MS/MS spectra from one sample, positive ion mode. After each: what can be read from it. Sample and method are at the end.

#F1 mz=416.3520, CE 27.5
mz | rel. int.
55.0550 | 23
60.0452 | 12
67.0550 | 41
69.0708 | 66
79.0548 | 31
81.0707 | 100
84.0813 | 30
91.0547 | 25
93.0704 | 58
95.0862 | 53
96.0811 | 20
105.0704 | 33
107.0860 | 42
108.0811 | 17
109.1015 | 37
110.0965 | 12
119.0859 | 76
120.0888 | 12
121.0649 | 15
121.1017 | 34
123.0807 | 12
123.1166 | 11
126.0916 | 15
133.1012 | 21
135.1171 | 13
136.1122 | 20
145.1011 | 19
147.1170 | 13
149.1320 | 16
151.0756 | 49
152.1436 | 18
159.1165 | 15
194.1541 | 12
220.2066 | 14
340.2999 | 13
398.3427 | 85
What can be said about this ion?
Mass differences fit H2O to 398.3427. Low-mass fragments fit 152.1436 C10H18N+, 151.0756 C9H11O2+, 147.1170 C11H15+, 145.1011 C11H13+, 136.1122 C9H14N+, 135.1171 C10H15+, 133.1012 C10H13+, 126.0916 C7H12NO+, 123.1166 C9H15+, 123.0807 C8H11O+, 121.1017 C9H13+, 121.0649 C8H9O+, 119.0859 C9H11+, 110.0965 C7H12N+, 109.1015 C8H13+, 108.0811 C7H10N+, 107.0860 C8H11+, 105.0704 C8H9+, 96.0811 C6H10N+, 95.0862 C7H11+, 93.0704 C7H9+, 91.0547 C7H7+, 84.0813 C5H10N+, 79.0548 C6H7+. Possible markers: 91.0547 (benzyl or tropylium), 84.0813 (lysine or pipecolate immonium).

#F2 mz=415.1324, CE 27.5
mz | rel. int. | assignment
73.9145 | 2 | 
74.0971 | 3 | 
118.0866 | 3 | 
156.0421 | 100 | C7H8O4+•
197.2415 | 4 | 
269.2197 | 3 | 
273.1200 | 6 | 
317.1565 | 4 | 
354.9886 | 3 | 
Annotation?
Best ion formula, uncertain: C21H23N2O5S+. Estimated probability 0.66.

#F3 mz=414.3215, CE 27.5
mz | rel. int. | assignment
55.0550 | 9 | C4H7+
67.0550 | 24 | C5H7+
69.0707 | 15 | C5H9+
71.0863 | 15 | C5H11+
79.0549 | 24 | C6H7+
81.0707 | 29 | C6H9+
83.0864 | 9 | C6H11+
91.0548 | 19 | C7H7+
93.0706 | 33 | C7H9+
95.0862 | 28 | C7H11+
99.0809 | 9 | C6H11O+
105.0704 | 17 | C8H9+
107.0859 | 19 | C8H11+
108.0885 | 5 | 
109.1016 | 14 | C8H13+
113.0549 | 5 | 
119.0860 | 61 | C9H11+
121.1013 | 17 | C9H13+
125.0008 | 5 | 
131.0861 | 6 | C10H11+
133.1015 | 8 | C10H13+
135.1172 | 15 | C10H15+
138.1257 | 5 | 
145.1010 | 9 | C11H13+
149.1322 | 9 | C11H17+
161.1325 | 11 | C12H17+
179.1434 | 42 | C12H19O+
266.2145 | 6 | 
277.2162 | 23 | 
336.1690 | 7 | 
351.2532 | 100 | C21H35O4+ (C2H9NO lost)
364.0860 | 6 | 
365.6830 | 6 | 
397.1649 | 11 | 
Which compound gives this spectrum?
C23H44NO5+; most likely C23H40O5 as [M+NH4]+. No structure assigned. Estimated probability 0.83.

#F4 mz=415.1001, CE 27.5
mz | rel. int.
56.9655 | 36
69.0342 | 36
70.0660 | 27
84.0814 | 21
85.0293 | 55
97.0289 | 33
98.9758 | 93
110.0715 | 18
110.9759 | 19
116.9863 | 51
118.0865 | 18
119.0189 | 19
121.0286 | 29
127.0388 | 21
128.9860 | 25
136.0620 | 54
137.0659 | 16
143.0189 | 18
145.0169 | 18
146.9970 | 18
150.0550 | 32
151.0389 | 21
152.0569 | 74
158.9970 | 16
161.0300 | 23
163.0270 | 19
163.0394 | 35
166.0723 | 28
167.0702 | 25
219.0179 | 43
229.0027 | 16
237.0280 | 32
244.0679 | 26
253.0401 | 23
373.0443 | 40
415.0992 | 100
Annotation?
Low-mass fragments fit 166.0723 C6H8N5O+, 151.0389 C8H7O3+, 136.0620 C5H6N5+, 127.0388 C6H7O3+, 118.0865 C5H12NO2+, 110.0715 C5H8N3+, 97.0289 C5H5O2+, 84.0814 C5H10N+. Possible markers: 136.0620 (protonated adenine), 110.0715 (histidine immonium), 84.0814 (lysine or pipecolate immonium).

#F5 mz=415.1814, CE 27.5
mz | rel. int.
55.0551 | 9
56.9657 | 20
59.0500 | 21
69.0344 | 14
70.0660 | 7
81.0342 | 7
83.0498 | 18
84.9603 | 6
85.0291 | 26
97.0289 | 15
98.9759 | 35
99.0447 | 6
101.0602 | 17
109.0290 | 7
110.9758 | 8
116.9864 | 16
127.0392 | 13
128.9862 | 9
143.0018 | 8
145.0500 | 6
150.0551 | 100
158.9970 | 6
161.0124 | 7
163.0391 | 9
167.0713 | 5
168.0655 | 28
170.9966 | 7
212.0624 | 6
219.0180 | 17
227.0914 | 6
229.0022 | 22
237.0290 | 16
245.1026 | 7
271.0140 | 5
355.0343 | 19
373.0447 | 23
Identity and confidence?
Low-mass fragments fit 168.0655 C8H10NO3+, 145.0500 C6H9O4+, 127.0392 C6H7O3+, 109.0290 C6H5O2+, 101.0602 C5H9O2+, 97.0289 C5H5O2+.

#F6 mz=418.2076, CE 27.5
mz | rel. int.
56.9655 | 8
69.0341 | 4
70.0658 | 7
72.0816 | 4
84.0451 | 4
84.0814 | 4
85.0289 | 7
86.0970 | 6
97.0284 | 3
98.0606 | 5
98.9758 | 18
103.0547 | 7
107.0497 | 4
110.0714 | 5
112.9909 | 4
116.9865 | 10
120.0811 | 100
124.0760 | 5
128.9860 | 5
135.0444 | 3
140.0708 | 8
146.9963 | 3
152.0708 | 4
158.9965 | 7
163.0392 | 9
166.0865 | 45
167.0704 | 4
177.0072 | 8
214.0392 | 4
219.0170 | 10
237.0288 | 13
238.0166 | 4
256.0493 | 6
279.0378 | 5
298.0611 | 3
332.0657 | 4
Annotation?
Low-mass fragments fit 166.0865 C9H12NO2+, 140.0708 C7H10NO2+, 120.0811 C8H10N+, 110.0714 C5H8N3+, 103.0547 C8H7+, 86.0970 C5H12N+, 85.0289 C4H5O2+. Possible markers: 120.0811 (phenylalanine immonium).

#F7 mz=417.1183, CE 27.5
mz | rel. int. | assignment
69.0342 | 4 | C4H5O+
79.0549 | 5 | C6H7+
91.0546 | 6 | C7H7+
103.0547 | 7 | C8H7+
107.0494 | 8 | C7H7O+
115.0543 | 5 | C9H7+
117.0701 | 7 | C9H9+
121.0286 | 11 | C7H5O2+
123.0445 | 7 | C7H7O2+
131.0491 | 5 | C9H7O+
145.0649 | 11 | C10H9O+
163.0753 | 4 | C10H11O2+
167.0704 | 100 | C9H11O3+
173.0598 | 13 | C11H9O2+
179.0705 | 6 | C10H11O3+
181.0496 | 43 | C9H9O4+
191.0704 | 11 | C11H11O3+
207.0651 | 5 | C11H11O4+
233.0807 | 9 | C13H13O4+ (C8H8O5 lost)
255.0651 | 5 | C15H11O4+ (C6H10O5 lost)
256.0736 | 6 | 
283.0602 | 31 | C16H11O5+ (C5H10O4 lost)
284.0676 | 26 | C16H12O5+•
295.0601 | 8 | C17H11O5+ (C4H10O4 lost)
297.0755 | 16 | C17H13O5+ (C4H8O4 lost)
309.0775 | 5 | 
313.0706 | 56 | C17H13O6+ (C4H8O3 lost)
325.0693 | 5 | 
337.0704 | 21 | C19H13O6+ (C2H8O3 lost)
343.0820 | 6 | C18H15O7+ (C3H6O2 lost)
363.0864 | 9 | C21H15O6+ (3 H2O lost)
381.0967 | 43 | C21H17O7+ (2 H2O lost)
385.1280 | 4 | 
387.1442 | 12 | 
399.1057 | 19 | 
417.1169 | 50 | C21H21O9+ (precursor)
Best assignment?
Tentatively CC1OC(c2c(O)cc3oc(-c4ccc(O)cc4)cc(=O)c3c2O)C(O)C(O)C1O or a related isomer (C21H20O9, [M+H]+). Likely class: Flavonoids. Estimated probability 0.51.
Ranked candidates for C21H20O9 [M+H]+: 0.35 CC1OC(c2c(O)cc3oc(-c4ccc(O)cc4)cc(=O)c3c2O)C(O)C(O)C1O; 0.65 not listed

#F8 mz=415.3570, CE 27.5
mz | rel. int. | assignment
55.0551 | 17 | C4H7+
57.0708 | 4 | 
67.0551 | 32 | C5H7+
69.0706 | 32 | C5H9+
79.0549 | 9 | C6H7+
81.0706 | 46 | C6H9+
83.0862 | 10 | C6H11+
91.0548 | 10 | C7H7+
93.0704 | 25 | C7H9+
95.0861 | 96 | C7H11+
97.1017 | 7 | C7H13+
105.0703 | 10 | C8H9+
107.0860 | 41 | C8H11+
109.1016 | 100 | C8H13+
111.1172 | 5 | C8H15+
119.0860 | 79 | C9H11+
121.1014 | 38 | C9H13+
123.1171 | 20 | C9H15+
133.1010 | 6 | C10H13+
135.0807 | 4 | 
135.1171 | 19 | C10H15+
137.1329 | 6 | C10H17+
141.0912 | 4 | C8H13O2+
147.1166 | 5 | C11H15+
149.0972 | 4 | 
149.1328 | 19 | C11H17+
161.1326 | 9 | C12H17+
163.1481 | 18 | C12H19+
167.1066 | 6 | C10H15O2+
177.1642 | 10 | C13H21+
191.1796 | 15 | C14H23+
205.1953 | 29 | C15H25+
209.1527 | 5 | 
250.9381 | 4 | 
319.2626 | 5 | 
415.3557 | 26 | C28H47O2+ (precursor)
What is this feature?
C28H47O2+; most likely C28H46O2 as [M+H]+. No structure assigned. Estimated probability 0.83.

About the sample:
Species named by the depositors: Phyllostachys edulis
Mass spectrometer: Q Exactive
Data set: Reference metabolome of Phyllostachys edulis, several tissues, redundant spectra removed
